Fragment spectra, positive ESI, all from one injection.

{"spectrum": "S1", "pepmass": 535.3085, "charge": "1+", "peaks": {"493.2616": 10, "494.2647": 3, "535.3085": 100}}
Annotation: [M+Na]+ of C24H48O11; best candidate, uncertain: C=CCOCCOCCOCCOCCOCCOCCOCCOCCOCCOCCOC. This scan alone may not settle the call. Observed at 3.5 min.
Peak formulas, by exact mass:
  493.2616 C21H42NaO11+ loss of C3H6
  535.3085 C24H48NaO11+ (precursor)
Structure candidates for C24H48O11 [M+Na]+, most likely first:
  C=CCOCCOCCOCCOCCOCCOCCOCCOCCOCCOCCOC 0.51
  other 0.49

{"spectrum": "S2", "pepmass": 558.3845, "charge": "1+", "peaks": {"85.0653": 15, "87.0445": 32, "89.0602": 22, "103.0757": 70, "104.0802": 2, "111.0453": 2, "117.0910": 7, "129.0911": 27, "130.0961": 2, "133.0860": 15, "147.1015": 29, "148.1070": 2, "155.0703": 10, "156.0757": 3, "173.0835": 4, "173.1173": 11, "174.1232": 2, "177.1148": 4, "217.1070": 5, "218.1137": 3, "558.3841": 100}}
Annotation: Ion C26H56NO11+, likely [M+NH4]+ of C26H52O11; structure open. This scan alone may not settle the call. Observed at 3.5 min.
Peak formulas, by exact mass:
  85.0653 C5H9O+
  87.0445 C4H7O2+
  89.0602 C4H9O2+
  103.0757 C5H11O2+
  117.0910 C6H13O2+
  129.0911 C7H13O2+
  147.1015 C7H15O3+
  173.1173 C9H17O3+
  177.1148 C8H17O4+
  217.1070 C10H17O5+
  558.3841 C26H56NO11+ (precursor)
Structure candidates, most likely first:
  COCCOCCOCCOCCOCCOCCOCCOCCOCCCCC(=O)OC(C)(C)C as [M+NH4]+ (in silico) 0.06
  CCCNCCOCCOCCOCCOCCOCCOCCOCCOCCOCCOCCOC as [M+H]+ 0.05
  other 0.89

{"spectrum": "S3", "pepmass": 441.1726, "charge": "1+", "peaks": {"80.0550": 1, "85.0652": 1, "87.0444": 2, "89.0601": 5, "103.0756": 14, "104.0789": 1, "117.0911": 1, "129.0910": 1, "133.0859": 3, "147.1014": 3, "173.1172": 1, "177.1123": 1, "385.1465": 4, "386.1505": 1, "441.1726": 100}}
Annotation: Tentative composition C19H30NaO10+. This ion alone may not settle the call. Observed at 3.5 min.
Peak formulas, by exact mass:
  85.0652 C5H9O+
  87.0444 C4H7O2+
  89.0601 C4H9O2+
  103.0756 C5H11O2+
  117.0911 C6H13O2+
  129.0910 C7H13O2+
  147.1014 C7H15O3+
  173.1172 C9H17O3+
  177.1123 C8H17O4+
  385.1465 C16H26NaO9+ loss of C3H4O
  441.1726 C19H30NaO10+ (precursor)

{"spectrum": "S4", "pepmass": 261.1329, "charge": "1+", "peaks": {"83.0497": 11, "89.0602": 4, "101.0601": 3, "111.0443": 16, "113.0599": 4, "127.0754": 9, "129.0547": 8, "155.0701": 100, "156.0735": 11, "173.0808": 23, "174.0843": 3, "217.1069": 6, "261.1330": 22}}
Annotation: Tentative composition C12H21O6+. Possibly formed in the source. Observed at 3.5 min.
Peak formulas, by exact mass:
  83.0497 C5H7O+
  89.0602 C4H9O2+
  111.0443 C6H7O2+
  113.0599 C6H9O2+
  127.0754 C7H11O2+
  129.0547 C6H9O3+
  217.1069 C10H17O5+ loss of C2H4O
  261.1330 C12H21O6+ (precursor)

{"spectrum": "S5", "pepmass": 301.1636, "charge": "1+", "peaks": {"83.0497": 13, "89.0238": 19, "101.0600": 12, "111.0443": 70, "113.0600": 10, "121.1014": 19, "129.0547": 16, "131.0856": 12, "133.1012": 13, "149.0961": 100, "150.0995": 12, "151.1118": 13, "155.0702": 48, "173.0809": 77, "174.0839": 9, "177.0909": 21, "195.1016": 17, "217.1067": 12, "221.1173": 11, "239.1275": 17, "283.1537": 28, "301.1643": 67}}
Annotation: Tentative composition C15H25O6+. Observed at 3.5 min.
Peak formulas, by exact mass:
  83.0497 C5H7O+
  89.0238 C3H5O3+
  101.0600 C5H9O2+
  111.0443 C6H7O2+
  113.0600 C6H9O2+
  121.1014 C9H13+
  129.0547 C6H9O3+
  131.0856 C10H11+
  149.0961 C10H13O+
  151.1118 C10H15O+
  195.1016 C11H15O3+
  217.1067 C10H17O5+ loss of C5H8O
  221.1173 C13H17O3+ loss of C2H8O3
  239.1275 C13H19O4+ loss of C2H6O2
  283.1537 C15H23O5+ loss of H2O
  301.1643 C15H25O6+ (precursor)

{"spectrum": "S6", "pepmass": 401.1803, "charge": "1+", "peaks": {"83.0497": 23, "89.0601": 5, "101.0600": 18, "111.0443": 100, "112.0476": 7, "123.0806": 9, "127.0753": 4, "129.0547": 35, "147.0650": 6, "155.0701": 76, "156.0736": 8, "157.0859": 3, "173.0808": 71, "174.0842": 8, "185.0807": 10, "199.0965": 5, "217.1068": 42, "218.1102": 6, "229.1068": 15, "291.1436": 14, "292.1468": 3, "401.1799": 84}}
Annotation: Likely magnesium adduct ion: MgC13H33N2O8S+. Observed at 3.5 min.

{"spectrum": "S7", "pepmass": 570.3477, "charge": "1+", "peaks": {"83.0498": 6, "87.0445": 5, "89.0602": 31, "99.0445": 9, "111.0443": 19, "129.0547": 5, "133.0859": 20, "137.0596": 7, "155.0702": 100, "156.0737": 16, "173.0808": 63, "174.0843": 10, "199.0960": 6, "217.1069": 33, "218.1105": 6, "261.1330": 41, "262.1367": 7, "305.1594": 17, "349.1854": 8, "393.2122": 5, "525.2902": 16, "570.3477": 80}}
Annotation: Precursor loses C2H7N to 525.2902. Fragments with one fitting formula: 89.0602 C4H9O2+. No confident formula. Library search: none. Observed at 3.5 min.

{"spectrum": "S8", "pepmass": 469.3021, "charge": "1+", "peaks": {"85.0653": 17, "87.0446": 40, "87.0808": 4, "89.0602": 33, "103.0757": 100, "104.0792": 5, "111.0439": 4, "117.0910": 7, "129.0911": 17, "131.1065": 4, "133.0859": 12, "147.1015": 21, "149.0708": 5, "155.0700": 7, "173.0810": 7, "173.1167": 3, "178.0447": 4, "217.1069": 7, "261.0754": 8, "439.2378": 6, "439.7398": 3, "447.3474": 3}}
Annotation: Ion C22H45O10+, likely [M+H]+ of C22H44O10; structure open. Likely class: Organooxygen compounds. Observed at 3.5 min.
Peak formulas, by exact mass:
  85.0653 C5H9O+
  87.0446 C4H7O2+
  89.0602 C4H9O2+
  103.0757 C5H11O2+
  117.0910 C6H13O2+
  129.0911 C7H13O2+
  131.1065 C7H15O2+
  147.1015 C7H15O3+
  217.1069 C10H17O5+
Structure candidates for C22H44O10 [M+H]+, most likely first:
  C=CCOCCOCCOCCOCCOCCOCCOCCOCCOCCOC 0.30
  COCCOCCOCCOCCOCCOCCOCCOCCOC1CCCCO1 0.11
  other 0.59

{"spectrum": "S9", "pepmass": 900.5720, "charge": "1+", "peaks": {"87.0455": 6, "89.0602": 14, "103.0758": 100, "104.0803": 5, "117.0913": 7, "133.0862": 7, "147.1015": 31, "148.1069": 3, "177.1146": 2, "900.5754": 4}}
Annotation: Ion C40H86NO20+, likely [M+NH4]+ of C40H82O20; structure open. Observed at 3.6 min.
Peak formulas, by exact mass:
  87.0455 C4H7O2+
  89.0602 C4H9O2+
  103.0758 C5H11O2+
  117.0913 C6H13O2+
  147.1015 C7H15O3+
  900.5754 C40H86NO20+ (precursor)
Structure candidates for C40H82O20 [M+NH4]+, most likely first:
  COCCOCCOCCOCCOCCOCCOCCOCCOCCOCCOCCOCCOCCOCCOCCOCCOCCOCCOCCOC (in silico) 0.17
  other 0.83

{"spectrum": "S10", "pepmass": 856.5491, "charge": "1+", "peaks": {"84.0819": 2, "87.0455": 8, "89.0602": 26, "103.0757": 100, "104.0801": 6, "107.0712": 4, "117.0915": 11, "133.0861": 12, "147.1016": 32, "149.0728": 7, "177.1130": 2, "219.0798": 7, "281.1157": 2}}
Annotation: [M+NH4]+ of C38H78O19; best candidate, uncertain: COCCOCCOCCOCCOCCOCCOCCOCCOCCOCCOCCOCCOCCOCCOCCOCCOCCOCCOC. Likely class: Organooxygen compounds. Observed at 3.6 min.
Peak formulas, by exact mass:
  87.0455 C4H7O2+
  89.0602 C4H9O2+
  103.0757 C5H11O2+
  107.0712 C4H11O3+
  117.0915 C6H13O2+
  147.1016 C7H15O3+
  219.0798 C16H11O+
Structure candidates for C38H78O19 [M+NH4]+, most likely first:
  COCCOCCOCCOCCOCCOCCOCCOCCOCCOCCOCCOCCOCCOCCOCCOCCOCCOCCOC 0.65
  other 0.35

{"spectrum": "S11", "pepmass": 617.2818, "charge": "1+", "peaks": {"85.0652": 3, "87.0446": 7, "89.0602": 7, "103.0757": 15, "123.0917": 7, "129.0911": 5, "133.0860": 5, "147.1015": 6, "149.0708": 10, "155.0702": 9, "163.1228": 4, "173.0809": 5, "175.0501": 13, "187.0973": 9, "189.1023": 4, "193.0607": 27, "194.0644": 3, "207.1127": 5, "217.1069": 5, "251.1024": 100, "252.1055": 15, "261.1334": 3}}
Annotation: Ion C30H41N4O10+, likely [2M+H]+ of C15H20N2O5; structure open. This ion alone may not settle the call. Observed at 3.6 min.
Peak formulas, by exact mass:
  87.0446 C4H7O2+
  89.0602 C4H9O2+
  103.0757 C5H11O2+
  123.0917 C7H11N2+
  129.0911 C7H13O2+
  147.1015 C7H15O3+
  149.0708 C8H9N2O+
  175.0501 C9H7N2O2+
  193.0607 C9H9N2O3+
  207.1127 C11H15N2O2+

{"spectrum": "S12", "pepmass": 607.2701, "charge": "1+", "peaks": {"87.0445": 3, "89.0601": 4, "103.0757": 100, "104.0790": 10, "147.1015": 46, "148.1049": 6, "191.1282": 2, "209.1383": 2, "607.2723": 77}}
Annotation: Tentative composition C26H48KO13+. This ion alone may not settle the call. Observed at 3.6 min.
Peak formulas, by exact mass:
  89.0601 C4H9O2+
  103.0757 C5H11O2+
  147.1015 C7H15O3+
  607.2723 C26H48KO13+ (precursor)

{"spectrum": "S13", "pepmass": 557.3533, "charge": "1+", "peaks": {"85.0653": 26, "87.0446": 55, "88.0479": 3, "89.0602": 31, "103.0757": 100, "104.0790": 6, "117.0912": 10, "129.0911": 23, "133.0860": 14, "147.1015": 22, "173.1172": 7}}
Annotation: [M+H]+ of C26H52O12; best candidate, uncertain: C=CCOCCOCCOCCOCCOCCOCCOCCOCCOCCOCCOCCOC. Likely class: Organooxygen compounds. Observed at 3.6 min.
Peak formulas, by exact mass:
  85.0653 C5H9O+
  87.0446 C4H7O2+
  89.0602 C4H9O2+
  103.0757 C5H11O2+
  117.0912 C6H13O2+
  129.0911 C7H13O2+
  147.1015 C7H15O3+
  173.1172 C9H17O3+
Structure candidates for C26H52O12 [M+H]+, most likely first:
  C=CCOCCOCCOCCOCCOCCOCCOCCOCCOCCOCCOCCOC 0.61
  COCCOCCOCCOCCOCCOCCOCCOCCOCCOCCOC1CCCCO1 0.06
  C=COCCCOCCOCCOCCOCCOCCOCCOCCOCCOCCOCCOC 0.03
  other 0.30

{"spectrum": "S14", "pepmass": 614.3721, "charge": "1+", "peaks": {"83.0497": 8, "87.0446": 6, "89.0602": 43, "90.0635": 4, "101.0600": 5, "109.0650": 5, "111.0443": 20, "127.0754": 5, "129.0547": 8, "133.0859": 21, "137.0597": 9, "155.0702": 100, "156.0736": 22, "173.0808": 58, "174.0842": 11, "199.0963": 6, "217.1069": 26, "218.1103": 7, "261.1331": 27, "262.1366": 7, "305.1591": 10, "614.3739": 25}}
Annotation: Fragments with one fitting formula: 89.0602 C4H9O2+, 87.0446 C4H7O2+. No confident formula. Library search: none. Observed at 3.6 min.

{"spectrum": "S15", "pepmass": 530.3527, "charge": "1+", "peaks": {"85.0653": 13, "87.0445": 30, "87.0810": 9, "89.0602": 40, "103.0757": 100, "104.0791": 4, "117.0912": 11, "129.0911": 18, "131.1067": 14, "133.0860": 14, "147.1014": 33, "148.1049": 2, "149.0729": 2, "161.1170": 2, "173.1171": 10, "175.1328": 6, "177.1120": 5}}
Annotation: [M+NH4]+ of C24H48O11; best candidate, uncertain: C=CCOCCOCCOCCOCCOCCOCCOCCOCCOCCOCCOC. Likely class: Organooxygen compounds. Observed at 3.6 min.
Peak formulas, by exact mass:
  85.0653 C5H9O+
  87.0445 C4H7O2+
  87.0810 C5H11O+
  89.0602 C4H9O2+
  103.0757 C5H11O2+
  117.0912 C6H13O2+
  129.0911 C7H13O2+
  131.1067 C7H15O2+
  147.1014 C7H15O3+
  173.1171 C9H17O3+
  175.1328 C9H19O3+
  177.1120 C8H17O4+
Structure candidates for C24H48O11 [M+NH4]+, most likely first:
  C=CCOCCOCCOCCOCCOCCOCCOCCOCCOCCOCCOC 0.53
  C=COCCCOCCOCCOCCOCCOCCOCCOCCOCCOCCOC 0.03
  other 0.44

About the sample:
Sample origin: Homo sapiens
Acquired on: Q Exactive
Study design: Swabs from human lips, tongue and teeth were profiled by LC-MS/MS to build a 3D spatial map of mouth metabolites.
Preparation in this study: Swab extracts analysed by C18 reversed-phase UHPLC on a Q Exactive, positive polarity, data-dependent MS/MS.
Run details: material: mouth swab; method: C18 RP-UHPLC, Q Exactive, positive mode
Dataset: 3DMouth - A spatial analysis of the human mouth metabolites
Keywords: Human, Swab, Mouth, Teeth
Accession: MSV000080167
